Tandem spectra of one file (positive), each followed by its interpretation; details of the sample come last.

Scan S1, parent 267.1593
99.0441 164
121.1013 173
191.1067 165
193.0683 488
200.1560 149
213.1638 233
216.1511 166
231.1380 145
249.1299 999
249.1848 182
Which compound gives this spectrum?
Tentative composition C15H23O4+. Much of the strong signal is not assigned to this ion. Elutes at 453 s.

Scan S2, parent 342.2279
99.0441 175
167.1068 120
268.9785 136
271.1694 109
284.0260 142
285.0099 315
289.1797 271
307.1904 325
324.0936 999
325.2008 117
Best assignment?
Ion C18H32NO5+, likely [M+NH4]+ of C18H28O5; structure open. Much of the strong signal is not assigned to this ion. Elutes at 458 s.

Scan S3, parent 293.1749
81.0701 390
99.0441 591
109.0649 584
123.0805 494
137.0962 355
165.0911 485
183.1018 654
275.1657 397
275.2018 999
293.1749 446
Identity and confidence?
The ion is C17H25O4+. Confidence 0.98. Elutes at 456 s.
Annotated peaks: 293.1749 C17H25O4+ precursor; 183.1018 C10H15O3+; 137.0962 C9H13O+; 109.0649 C7H9O+; 99.0441 C5H7O2+; 81.0701 C6H9+

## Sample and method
Source given for the study: environmental samples
MS platform: Q Exactive
Preparation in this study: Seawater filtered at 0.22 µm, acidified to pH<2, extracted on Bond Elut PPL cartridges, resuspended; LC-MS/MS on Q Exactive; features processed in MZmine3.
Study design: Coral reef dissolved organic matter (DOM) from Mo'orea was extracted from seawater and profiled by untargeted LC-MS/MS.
Material: seawater DOM (PPL extract)
Setting: coral reef, Mo'orea
Method: Q Exactive LC-MS/MS, PPL extract
Dataset: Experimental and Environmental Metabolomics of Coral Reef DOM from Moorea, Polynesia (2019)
